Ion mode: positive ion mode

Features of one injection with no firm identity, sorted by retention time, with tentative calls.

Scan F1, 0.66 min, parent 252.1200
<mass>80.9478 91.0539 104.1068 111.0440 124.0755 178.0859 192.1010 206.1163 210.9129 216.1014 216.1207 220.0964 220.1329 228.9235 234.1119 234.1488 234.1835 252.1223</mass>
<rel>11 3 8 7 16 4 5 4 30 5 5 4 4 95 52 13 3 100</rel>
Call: Ion formula probably C13H18NO4+.

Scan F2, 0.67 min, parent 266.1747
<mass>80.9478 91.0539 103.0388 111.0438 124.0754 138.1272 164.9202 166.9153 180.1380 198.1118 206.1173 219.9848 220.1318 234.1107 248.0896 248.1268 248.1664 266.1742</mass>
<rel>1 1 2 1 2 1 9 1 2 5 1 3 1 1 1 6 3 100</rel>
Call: The ion is C15H24NO3+. A better scan would help confirm this.

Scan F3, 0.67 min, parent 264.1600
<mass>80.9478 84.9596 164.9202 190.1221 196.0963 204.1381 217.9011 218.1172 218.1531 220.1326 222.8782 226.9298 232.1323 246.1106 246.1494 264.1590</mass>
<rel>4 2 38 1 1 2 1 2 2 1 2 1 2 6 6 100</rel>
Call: Ion formula probably C15H22NO3+. A better scan would help confirm this.

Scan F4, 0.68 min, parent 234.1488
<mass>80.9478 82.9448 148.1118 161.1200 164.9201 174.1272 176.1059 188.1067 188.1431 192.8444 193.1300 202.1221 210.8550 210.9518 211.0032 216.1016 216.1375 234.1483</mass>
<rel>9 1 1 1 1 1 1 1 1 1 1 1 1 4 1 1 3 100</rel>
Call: The ion is C14H20NO2+. A better scan would help confirm this.

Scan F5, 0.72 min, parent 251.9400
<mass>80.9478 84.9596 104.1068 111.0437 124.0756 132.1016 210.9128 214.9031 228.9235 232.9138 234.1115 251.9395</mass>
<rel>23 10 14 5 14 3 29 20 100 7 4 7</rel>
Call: Reads as inorganic or metal-containing ion.

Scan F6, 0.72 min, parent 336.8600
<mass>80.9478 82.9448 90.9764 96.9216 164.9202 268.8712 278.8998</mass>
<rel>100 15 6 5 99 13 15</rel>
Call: Reads as inorganic or metal-containing ion.

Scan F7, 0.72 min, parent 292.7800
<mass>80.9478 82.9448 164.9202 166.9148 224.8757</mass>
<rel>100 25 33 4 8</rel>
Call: Reads as inorganic or metal-containing ion.

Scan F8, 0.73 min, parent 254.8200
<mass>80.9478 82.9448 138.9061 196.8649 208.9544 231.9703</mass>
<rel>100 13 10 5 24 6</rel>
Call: Reads as inorganic or metal-containing ion.

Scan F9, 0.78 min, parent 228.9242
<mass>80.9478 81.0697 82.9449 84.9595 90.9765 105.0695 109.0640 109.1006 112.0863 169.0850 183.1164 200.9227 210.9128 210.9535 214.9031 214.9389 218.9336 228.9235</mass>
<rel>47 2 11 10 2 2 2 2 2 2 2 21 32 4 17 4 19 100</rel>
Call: Reads as inorganic or metal-containing ion. A better scan would help confirm this.

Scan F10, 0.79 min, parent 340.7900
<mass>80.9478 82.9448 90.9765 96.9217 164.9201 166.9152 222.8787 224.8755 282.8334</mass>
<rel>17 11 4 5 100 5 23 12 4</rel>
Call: Reads as inorganic or metal-containing ion.

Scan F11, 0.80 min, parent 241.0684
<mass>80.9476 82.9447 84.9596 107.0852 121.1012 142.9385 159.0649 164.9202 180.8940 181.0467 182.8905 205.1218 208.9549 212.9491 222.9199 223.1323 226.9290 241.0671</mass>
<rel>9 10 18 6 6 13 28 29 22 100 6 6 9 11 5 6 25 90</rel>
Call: [M+Na]+ of C9H14O6; probably triacetin, CC(=O)OCC(COC(C)=O)OC(C)=O or a near isomer.

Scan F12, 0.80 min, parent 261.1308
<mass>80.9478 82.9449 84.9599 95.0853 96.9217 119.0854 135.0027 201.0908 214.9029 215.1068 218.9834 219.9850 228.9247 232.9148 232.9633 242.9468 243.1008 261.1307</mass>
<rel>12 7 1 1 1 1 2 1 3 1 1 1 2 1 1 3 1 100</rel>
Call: Reads as inorganic or metal-containing ion.

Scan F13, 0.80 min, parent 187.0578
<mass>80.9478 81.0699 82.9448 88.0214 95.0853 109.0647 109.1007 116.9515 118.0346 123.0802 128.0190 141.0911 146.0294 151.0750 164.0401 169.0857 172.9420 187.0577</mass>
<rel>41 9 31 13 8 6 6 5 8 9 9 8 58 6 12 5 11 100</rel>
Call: Ion formula probably C6H12NaO5+. Much of the strong signal is not assigned to this ion.

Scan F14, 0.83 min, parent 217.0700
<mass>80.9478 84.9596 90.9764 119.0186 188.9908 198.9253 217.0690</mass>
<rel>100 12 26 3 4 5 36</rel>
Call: Reads as inorganic or metal-containing ion.

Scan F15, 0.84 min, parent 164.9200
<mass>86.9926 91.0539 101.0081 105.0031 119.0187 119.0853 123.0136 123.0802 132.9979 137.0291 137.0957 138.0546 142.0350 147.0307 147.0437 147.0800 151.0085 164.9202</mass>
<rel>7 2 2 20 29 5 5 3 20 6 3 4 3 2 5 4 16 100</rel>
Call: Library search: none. Formula: undetermined.
